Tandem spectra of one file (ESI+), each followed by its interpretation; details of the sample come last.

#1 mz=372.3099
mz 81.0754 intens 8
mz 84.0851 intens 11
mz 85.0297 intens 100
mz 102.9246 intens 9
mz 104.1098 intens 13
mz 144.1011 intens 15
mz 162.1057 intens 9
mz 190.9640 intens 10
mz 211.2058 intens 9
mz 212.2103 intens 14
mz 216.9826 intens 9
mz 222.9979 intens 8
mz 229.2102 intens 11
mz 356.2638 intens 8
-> Ion formula C21H42NO4+; adduct and structure open. Retention 6.9 min.

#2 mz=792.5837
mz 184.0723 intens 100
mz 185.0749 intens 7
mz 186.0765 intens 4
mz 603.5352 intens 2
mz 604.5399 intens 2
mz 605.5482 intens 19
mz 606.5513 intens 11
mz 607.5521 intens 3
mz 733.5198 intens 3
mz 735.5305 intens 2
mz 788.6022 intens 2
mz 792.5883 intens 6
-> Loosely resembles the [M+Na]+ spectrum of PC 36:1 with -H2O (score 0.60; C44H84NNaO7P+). Retention 8.5 min.

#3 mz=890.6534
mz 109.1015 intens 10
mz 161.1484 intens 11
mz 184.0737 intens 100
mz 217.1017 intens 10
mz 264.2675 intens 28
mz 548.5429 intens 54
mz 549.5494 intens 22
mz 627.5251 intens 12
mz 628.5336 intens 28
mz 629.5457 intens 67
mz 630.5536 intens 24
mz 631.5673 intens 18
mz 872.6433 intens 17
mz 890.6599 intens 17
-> Losses from the precursor: H2O to 872.6433. By mass alone: 109.1015 C8H13+. Retention 9.3 min.

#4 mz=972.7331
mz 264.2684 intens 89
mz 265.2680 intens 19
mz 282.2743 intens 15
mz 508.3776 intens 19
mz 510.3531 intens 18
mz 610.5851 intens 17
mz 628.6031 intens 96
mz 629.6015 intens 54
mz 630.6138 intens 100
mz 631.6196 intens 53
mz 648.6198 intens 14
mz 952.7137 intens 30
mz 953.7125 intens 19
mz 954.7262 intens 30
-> Ion formula C54H102NO13+; adduct and structure open. Retention 7.1 min.

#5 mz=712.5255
mz 105.1235 intens 3
mz 146.9798 intens 5
mz 184.0722 intens 100
mz 186.0790 intens 4
mz 337.2701 intens 15
mz 338.2744 intens 8
mz 339.2869 intens 13
mz 503.4261 intens 3
mz 575.5022 intens 15 C37H67O4+
mz 653.4493 intens 4
mz 654.4522 intens 6
mz 655.4673 intens 4
mz 666.4796 intens 8
mz 712.5215 intens 6 precursor
-> Likely formula C40H74NO7P ([M+H]+, ion C40H75NO7P+). (p = 0.74). Retention 9.4 min.

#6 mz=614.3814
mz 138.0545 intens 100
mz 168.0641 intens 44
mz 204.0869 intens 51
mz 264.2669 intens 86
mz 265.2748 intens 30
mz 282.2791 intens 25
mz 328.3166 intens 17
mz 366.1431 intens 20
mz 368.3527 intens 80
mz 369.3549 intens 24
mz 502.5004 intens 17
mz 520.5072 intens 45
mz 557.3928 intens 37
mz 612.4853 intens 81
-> By mass alone: 138.0545 C7H8NO2+. Retention 9.1 min.

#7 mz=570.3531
mz 104.1100 intens 29
mz 105.1078 intens 7
mz 109.1010 intens 6 C8H13+
mz 123.0394 intens 11
mz 124.9968 intens 8
mz 184.0734 intens 100
mz 199.1829 intens 8
mz 201.0970 intens 10
mz 237.1512 intens 11 C17H19N+•
mz 272.0773 intens 8
mz 335.7422 intens 8
mz 352.2029 intens 11 C19H31NO3P+
mz 380.2602 intens 6
mz 453.2340 intens 7
-> Likely formula C30H52NO7P ([M+H]+, ion C30H53NO7P+). (p = 0.82). Retention 6.8 min.

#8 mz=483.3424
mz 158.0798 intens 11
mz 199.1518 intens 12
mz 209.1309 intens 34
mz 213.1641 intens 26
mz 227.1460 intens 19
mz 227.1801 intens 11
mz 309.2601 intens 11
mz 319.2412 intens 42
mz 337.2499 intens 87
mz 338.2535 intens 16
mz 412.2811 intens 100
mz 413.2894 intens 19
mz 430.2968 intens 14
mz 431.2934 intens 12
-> Tentatively glycocholic acid, CC(CCC(=O)NCC(=O)O)C1CCC2C3C(O)CC4CC(O)CCC4(C)C3CC(O)C12C (C26H43NO6, [M+NH4]+). Retention 5.1 min.

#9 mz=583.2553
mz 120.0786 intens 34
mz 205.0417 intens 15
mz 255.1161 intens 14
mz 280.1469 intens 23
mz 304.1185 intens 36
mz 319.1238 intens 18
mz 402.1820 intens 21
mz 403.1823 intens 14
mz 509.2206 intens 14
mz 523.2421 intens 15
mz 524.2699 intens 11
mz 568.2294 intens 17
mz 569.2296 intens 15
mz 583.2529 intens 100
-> No annotation. Retention 5.7 min.

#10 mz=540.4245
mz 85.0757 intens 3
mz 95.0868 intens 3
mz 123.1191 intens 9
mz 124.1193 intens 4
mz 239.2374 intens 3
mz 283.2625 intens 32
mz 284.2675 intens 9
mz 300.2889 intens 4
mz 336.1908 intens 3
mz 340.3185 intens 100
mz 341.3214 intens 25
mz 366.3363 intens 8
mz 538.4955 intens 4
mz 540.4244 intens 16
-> Ion formula C31H58NO6+; adduct and structure open. Retention 8.3 min.

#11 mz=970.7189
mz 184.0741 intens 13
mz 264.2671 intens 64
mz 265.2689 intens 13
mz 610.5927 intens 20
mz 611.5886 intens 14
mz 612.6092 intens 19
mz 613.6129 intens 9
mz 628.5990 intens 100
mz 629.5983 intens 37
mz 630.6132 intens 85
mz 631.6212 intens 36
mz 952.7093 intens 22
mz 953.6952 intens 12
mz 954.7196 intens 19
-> Losses from the precursor: NH3 to 953.6952, H2O to 952.7093. Retention 6.7 min.

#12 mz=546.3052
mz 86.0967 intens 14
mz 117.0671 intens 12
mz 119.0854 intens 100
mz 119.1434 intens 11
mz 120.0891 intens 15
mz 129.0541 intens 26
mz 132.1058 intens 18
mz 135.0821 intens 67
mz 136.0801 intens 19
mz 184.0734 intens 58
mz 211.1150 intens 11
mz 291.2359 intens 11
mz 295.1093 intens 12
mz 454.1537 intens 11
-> By mass alone: 129.0541 C6H9O3+, 119.0854 C9H11+, 86.0967 C5H12N+. Retention 6.1 min.

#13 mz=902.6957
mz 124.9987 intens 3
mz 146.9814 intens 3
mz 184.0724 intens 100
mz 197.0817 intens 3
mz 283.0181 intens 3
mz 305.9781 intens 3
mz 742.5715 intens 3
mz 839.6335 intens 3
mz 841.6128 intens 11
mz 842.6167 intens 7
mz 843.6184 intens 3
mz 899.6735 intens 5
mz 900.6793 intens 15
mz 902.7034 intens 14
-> Best ion formula, uncertain: C54H97NO7P+. (p = 0.67). Retention 10.6 min.

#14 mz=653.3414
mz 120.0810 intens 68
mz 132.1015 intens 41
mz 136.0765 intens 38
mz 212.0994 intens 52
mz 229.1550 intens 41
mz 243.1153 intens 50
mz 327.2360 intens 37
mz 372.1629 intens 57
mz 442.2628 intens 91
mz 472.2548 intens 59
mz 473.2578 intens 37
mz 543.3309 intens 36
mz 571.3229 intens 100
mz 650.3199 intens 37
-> By mass alone: 132.1015 C6H14NO2+, 120.0810 C8H10N+. Retention 4.8 min.

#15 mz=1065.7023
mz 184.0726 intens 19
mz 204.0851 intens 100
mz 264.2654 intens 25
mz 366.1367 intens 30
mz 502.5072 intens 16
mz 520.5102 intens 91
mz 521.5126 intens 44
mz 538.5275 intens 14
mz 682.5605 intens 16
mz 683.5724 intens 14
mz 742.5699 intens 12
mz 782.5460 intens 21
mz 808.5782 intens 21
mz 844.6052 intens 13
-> Likely formula C54H100N2O18 ([M+H]+, ion C54H101N2O18+). Retention 8.7 min.

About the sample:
Organism or sample type: Homo sapiens
Instrument: maXis
Study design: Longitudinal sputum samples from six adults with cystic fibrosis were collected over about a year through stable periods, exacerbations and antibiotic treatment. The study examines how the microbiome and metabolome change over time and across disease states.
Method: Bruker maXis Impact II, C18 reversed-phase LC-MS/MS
Material: sputum
Clinical group: cystic fibrosis
Extract: ethyl acetate and methanol
Title: Longitudinal CF Sputum Samples
MassIVE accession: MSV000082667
